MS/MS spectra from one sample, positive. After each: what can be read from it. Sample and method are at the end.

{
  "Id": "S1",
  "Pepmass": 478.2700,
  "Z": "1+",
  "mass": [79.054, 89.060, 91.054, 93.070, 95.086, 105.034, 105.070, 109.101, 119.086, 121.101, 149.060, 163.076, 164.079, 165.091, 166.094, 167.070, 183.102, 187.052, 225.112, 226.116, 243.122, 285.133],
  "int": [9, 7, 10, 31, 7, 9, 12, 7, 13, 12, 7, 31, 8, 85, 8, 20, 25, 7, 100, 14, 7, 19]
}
Low-mass fragments fit 121.101 C9H13+, 119.086 C9H11+, 109.101 C8H13+, 105.070 C8H9+, 95.086 C7H11+, 93.070 C7H9+, 91.054 C7H7+, 89.060 C4H9O2+, 79.054 C6H7+. No confident formula. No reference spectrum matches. Elutes at 3.7 min.

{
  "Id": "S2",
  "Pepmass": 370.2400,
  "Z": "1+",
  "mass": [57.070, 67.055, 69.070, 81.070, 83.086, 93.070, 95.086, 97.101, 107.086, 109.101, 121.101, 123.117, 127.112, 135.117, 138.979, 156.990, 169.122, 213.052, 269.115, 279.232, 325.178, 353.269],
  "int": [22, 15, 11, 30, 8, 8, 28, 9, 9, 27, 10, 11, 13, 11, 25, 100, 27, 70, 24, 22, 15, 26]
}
Low-mass fragments fit 135.117 C10H15+, 123.117 C9H15+, 121.101 C9H13+, 109.101 C8H13+, 107.086 C8H11+, 97.101 C7H13+, 95.086 C7H11+, 93.070 C7H9+, 83.086 C6H11+, 81.070 C6H9+, 69.070 C5H9+, 67.055 C5H7+, 57.070 C4H9+. No confident formula. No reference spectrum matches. Elutes at 4.2 min.

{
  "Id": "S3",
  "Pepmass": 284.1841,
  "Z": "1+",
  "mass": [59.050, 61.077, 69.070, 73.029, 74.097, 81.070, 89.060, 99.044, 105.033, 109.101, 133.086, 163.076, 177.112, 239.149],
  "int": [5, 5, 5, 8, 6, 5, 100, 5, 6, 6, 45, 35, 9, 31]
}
Best ion formula, uncertain: C15H26NO4+. A better scan would help confirm this. Estimated probability 0.76. Elutes at 9.0 min.
Peaks: 59.050: C3H7O+; 69.070: C5H9+; 73.029: C3H5O2+; 74.097: C4H12N+; 81.070: C6H9+; 99.044: C5H7O2+; 105.033: C7H5O+; 109.101: C8H13+

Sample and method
Organism: Homo sapiens
MS platform: Q Exactive
Material: arm skin swab
Method: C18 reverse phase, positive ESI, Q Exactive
Time: day 2
Extract: ethanol-water (9:1)
Keywords: SEED, untargeted metabolomics, fecal
Accession: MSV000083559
